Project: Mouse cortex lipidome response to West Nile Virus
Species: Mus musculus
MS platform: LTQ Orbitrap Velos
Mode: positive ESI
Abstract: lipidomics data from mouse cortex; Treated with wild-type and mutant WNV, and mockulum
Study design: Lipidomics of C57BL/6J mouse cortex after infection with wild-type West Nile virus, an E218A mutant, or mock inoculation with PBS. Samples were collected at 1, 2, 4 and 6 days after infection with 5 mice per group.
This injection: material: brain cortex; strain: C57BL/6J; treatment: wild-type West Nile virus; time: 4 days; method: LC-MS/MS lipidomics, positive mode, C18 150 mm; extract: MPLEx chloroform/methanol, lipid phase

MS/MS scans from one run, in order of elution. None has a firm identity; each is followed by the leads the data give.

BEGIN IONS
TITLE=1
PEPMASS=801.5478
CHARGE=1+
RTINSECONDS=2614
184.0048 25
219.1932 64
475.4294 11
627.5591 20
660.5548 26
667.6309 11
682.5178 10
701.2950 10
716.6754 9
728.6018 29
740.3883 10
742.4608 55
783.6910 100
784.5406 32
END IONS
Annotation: Tentative composition C48H73N4O6+. This ion alone may not settle the call.

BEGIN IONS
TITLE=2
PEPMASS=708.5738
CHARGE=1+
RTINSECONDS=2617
245.2195 1
262.1614 55
263.1539 2
264.2590 5
280.2591 1
284.3065 3
442.3383 1
516.5369 5
528.4780 100 C35H62NO2+
529.6251 4
530.5434 11
546.5054 39 C32H68NO5+
547.5797 2
END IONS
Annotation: A weak lead: HexCer 36:2;O2, C42H79NO8, [M+H-H2O]+. Confidence 0.50.

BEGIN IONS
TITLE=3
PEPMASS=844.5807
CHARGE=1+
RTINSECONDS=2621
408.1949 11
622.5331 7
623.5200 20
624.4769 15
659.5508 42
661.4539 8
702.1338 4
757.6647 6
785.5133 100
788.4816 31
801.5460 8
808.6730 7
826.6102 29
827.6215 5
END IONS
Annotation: Tentative composition C49H83NO8P+. This scan alone may not settle the call.

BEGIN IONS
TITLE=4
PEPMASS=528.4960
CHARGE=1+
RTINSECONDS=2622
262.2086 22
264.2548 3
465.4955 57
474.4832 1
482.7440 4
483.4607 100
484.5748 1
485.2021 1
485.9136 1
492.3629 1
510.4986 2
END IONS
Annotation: The ion is C32H66NO4+. This scan alone may not settle the call.

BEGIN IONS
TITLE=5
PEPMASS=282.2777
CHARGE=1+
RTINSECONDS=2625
95.0853 11 C7H11+
97.1010 16 C7H13+
100.0755 8 C5H10NO+
109.1009 9 C8H13+
111.1166 11 C8H15+
114.0910 13 C6H12NO+
121.1008 9 C9H13+
128.1066 10 C7H14NO+
135.1164 13 C10H15+
149.1320 12 C11H17+
163.1476 7
247.2412 39 C18H31+ loss of H2O + NH3
265.2517 34 C18H33O+ loss of NH3
282.2783 100 C18H36NO+ precursor
END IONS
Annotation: A weak lead: FA 18:1 amide, C18H35NO, [M+H]+. Confidence 0.53.

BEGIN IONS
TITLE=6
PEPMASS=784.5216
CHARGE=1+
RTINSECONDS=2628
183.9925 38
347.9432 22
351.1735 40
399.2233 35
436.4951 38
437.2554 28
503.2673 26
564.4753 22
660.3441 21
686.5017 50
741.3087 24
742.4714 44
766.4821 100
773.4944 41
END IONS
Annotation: Tentative composition C48H70N3O6+. This ion alone may not settle the call.

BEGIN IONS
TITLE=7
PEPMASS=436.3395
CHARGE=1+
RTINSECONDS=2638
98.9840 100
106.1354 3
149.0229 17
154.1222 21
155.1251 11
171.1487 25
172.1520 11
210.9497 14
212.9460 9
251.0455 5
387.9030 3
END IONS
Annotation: The ion is C26H46NO4+. This scan alone may not settle the call. Much of the strong signal is not assigned to this ion.

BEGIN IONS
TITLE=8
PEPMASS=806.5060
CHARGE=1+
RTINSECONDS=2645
152.0062 41 C3H3N3NaO3+
153.0100 2
184.0727 4
219.1735 24 C15H23O+
220.1770 12
241.1555 25 C15H22NaO+
242.1589 10
370.1724 100 C18H25N3NaO4+
371.1756 58
382.1721 2
383.1753 1
588.3391 32
589.3425 72
806.5060 3 C48H69N3NaO6+ precursor
END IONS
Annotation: Ion C48H69N3NaO6+, likely [M+Na]+ of C48H69N3O6; structure open. Confidence 0.76.
Candidates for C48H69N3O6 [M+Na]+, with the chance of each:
- Irganox 3114, CC(C)(C)c1cc(Cn2c(=O)n(Cc3cc(C(C)(C)C)c(O)c(C(C)(C)C)c3)c(=O)n(Cc3cc(C(C)(C)C)c(O)c(C(C)(C)C)c3)c2=O)cc(C(C)(C)C)c1O: 0.30
- CC(C)Cc1cc(Cn2c(=O)n(Cc3cc(CC(C)C)c(O)c(C(C)(C)C)c3)c(=O)n(Cc3cc(CC(C)C)c(O)c(C(C)(C)C)c3)c2=O)cc(C(C)(C)C)c1O: 0.03
- something else: 0.67

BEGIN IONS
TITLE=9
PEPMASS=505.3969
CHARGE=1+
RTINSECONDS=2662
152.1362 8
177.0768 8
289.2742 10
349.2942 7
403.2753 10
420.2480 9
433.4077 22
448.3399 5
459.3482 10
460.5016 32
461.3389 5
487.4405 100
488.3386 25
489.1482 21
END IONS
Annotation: Tentative composition C30H53N2O4+. This scan alone may not settle the call.

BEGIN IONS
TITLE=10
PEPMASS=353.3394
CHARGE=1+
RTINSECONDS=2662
95.0854 14 C7H11+
97.1010 9 C7H13+
103.0751 4 C5H11O2+
109.1009 11 C8H13+
111.1167 7 C8H15+
123.1165 8 C9H15+
137.1321 4 C10H17+
139.1113 3
149.1321 2
263.2727 3
279.2674 3
281.2832 10 C19H37O+ loss of C4H8O
299.2938 83 C19H39O2+ loss of C4H6
353.3402 100 C23H45O2+ precursor
END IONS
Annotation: Tentative composition C23H45O2+. Confidence 0.88.

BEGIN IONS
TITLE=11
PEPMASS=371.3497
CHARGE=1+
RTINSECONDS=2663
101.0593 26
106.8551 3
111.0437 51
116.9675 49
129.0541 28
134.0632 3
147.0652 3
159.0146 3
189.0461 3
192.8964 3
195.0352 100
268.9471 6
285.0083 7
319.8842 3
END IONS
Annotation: Tentative composition C23H47O3+. This ion alone may not settle the call. Much of the strong signal is not assigned to this ion.

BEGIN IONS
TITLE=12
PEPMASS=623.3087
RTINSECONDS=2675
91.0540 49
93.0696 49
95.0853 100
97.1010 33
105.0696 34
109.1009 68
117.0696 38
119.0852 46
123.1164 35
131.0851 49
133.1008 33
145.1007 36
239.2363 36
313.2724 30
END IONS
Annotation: Formula candidates: C25H51O17+ (96% of fragment height). If right, neutral C25H50O17, [M+H]+. If C25H51O17+: peaks explained: 313.2724 C19H37O3+, 239.2363 C16H31O+, 145.1007 C11H13+, 133.1008 C10H13+, 131.0851 C10H11+, 123.1164 C9H15+, 119.0852 C9H11+, 117.0696 C9H9+, 109.1009 C8H13+, 105.0696 C8H9+, 97.1010 C7H13+, 95.0853 C7H11+, 93.0696 C7H9+, 91.0540 C7H7+.

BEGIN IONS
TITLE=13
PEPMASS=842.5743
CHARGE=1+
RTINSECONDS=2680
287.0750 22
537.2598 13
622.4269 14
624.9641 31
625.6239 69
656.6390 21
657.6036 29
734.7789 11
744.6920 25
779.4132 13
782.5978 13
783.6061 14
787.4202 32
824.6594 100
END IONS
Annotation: Tentative composition C50H76N5O6+. This ion alone may not settle the call. Much of the strong signal is not assigned to this ion.

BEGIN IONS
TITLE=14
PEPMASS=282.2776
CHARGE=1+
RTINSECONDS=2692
95.0853 10 C7H11+
97.1010 16 C7H13+
100.0755 7 C5H10NO+
109.1009 9 C8H13+
111.1166 11 C8H15+
114.0910 13 C6H12NO+
121.1008 9 C9H13+
128.1066 10 C7H14NO+
135.1164 13 C10H15+
149.1320 11 C11H17+
163.1476 8
247.2412 38 C18H31+ loss of H2O + NH3
265.2518 33 C18H33O+ loss of NH3
282.2783 100 C18H36NO+ precursor
END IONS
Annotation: A weak lead: FA 18:1 amide, C18H35NO, [M+H]+. Confidence 0.53.

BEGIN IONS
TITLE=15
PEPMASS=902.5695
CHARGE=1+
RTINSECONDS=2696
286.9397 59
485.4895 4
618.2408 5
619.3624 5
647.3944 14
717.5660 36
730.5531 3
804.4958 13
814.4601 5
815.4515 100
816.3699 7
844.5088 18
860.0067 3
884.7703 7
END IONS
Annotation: The ion is C47H85NO13P+. This ion alone may not settle the call.

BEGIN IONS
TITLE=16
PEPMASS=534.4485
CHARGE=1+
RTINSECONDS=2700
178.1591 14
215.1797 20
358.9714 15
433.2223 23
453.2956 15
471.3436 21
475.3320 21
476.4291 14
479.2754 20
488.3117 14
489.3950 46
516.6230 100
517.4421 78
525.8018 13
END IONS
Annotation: Tentative composition C33H60NO4+.

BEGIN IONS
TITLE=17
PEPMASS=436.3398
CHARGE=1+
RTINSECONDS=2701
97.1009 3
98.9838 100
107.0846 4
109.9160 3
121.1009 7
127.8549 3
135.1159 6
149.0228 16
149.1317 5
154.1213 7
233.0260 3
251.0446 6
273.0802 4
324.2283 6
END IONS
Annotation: Tentative composition C26H46NO4+. This scan alone may not settle the call. Much of the strong signal is not assigned to this ion.

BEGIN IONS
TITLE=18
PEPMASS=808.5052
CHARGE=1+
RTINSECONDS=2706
184.0408 45
370.2188 16
371.2487 15
589.4595 19
590.4761 37 C36H64NO5+
591.3691 18 C33H54NO6P+•
623.5159 100 C38H72O4P+
628.6750 11
667.5591 12
710.6422 37
721.5154 11 C42H74O7P+ loss of C2HNO3
737.3312 10
750.6809 15
790.6975 29
END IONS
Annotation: Ion C44H75NO10P+, likely [M+H]+ of C44H74NO10P; structure open. Class: Glycerophospholipids. This scan alone may not settle the call. Confidence 0.91.

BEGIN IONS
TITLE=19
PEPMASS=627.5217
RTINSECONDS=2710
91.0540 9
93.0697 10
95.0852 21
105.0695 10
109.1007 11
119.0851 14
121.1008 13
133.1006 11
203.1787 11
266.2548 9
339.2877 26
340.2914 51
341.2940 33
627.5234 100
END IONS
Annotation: By mass alone: 133.1006 C10H13+, 121.1008 C9H13+, 119.0851 C9H11+, 109.1007 C8H13+, 105.0695 C8H9+, 95.0852 C7H11+, 93.0697 C7H9+, 91.0540 C7H7+. Possible markers: 91.0540 (benzyl or tropylium).

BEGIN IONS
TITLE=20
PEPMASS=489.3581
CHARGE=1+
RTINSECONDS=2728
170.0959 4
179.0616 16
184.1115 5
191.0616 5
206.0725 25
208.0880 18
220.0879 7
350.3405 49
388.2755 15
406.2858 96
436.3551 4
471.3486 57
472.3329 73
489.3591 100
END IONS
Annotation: Neutral losses: NH3 to 472.3329, H2O to 471.3486. Formula candidates: C30H50ClN2O+ (100% of fragment height).

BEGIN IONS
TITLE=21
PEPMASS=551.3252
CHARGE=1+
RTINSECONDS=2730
327.0769 3
383.1394 31 C22H24O4P+
439.2022 100 C26H32O4P+
495.2643 14 C30H40O4P+ loss of C4H8
END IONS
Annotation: [M+H]+ of C34H47O4P; best candidate, uncertain: bis(2,4-ditert-butylphenyl) phenyl phosphate, CC(C)(C)c1ccc(OP(=O)(Oc2ccccc2)Oc2ccc(C(C)(C)C)cc2C(C)(C)C)c(C(C)(C)C)c1. Confidence 0.55.
Candidates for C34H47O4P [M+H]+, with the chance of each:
- bis(2,4-ditert-butylphenyl) phenyl phosphate, CC(C)(C)c1ccc(OP(=O)(Oc2ccccc2)Oc2ccc(C(C)(C)C)cc2C(C)(C)C)c(C(C)(C)C)c1: 0.55
- something else: 0.45

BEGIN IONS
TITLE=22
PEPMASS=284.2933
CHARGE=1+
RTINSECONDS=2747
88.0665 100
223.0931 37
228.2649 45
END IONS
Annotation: The ion is C18H38NO+. Much of the strong signal is not assigned to this ion.

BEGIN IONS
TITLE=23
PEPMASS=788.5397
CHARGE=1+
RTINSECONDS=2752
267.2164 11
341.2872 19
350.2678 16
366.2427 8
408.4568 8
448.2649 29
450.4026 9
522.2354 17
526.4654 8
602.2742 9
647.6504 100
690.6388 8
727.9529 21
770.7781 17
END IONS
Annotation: Tentative composition C42H79NO10P+.

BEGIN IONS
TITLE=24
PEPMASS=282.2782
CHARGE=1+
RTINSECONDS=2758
95.0853 10 C7H11+
97.1010 16 C7H13+
100.0755 7 C5H10NO+
109.1009 9 C8H13+
111.1166 11 C8H15+
114.0910 12 C6H12NO+
121.1008 8 C9H13+
128.1066 9 C7H14NO+
135.1164 13 C10H15+
149.1320 12 C11H17+
163.1476 8
247.2412 37 C18H31+ loss of H2O + NH3
265.2518 32 C18H33O+ loss of NH3
282.2784 100 C18H36NO+ precursor
END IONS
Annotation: A weak lead: FA 18:1 amide, C18H35NO, [M+H]+. Confidence 0.53.

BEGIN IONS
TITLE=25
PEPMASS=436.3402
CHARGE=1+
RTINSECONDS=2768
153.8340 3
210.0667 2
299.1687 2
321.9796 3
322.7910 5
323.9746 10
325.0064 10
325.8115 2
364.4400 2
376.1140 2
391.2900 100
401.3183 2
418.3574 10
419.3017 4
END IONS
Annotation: Tentative composition C26H46NO4+. This scan alone may not settle the call. Much of the strong signal is not assigned to this ion.

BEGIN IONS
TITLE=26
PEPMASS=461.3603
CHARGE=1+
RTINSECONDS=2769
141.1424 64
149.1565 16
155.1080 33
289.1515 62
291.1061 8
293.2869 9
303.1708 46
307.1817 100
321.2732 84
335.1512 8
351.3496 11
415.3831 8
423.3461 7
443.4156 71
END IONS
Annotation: The ion is C29H49O4+. This scan alone may not settle the call. Much of the strong signal is not assigned to this ion.

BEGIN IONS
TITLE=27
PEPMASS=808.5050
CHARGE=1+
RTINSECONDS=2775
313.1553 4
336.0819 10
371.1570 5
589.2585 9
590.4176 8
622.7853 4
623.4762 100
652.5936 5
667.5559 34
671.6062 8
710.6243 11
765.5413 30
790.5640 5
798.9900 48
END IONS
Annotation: The ion is C44H75NO10P+. This scan alone may not settle the call.

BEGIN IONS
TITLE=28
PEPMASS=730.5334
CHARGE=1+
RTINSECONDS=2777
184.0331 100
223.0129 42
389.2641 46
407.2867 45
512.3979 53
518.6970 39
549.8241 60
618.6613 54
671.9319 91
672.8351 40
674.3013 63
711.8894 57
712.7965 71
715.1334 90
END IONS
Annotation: Tentative composition C40H77NO8P+. This scan alone may not settle the call.

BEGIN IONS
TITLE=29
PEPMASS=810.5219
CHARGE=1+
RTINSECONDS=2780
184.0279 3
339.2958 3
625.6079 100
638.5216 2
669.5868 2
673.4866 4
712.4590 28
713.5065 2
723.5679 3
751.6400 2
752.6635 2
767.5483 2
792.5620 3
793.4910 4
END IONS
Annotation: The ion is C44H77NO10P+. This scan alone may not settle the call. Much of the strong signal is not assigned to this ion.
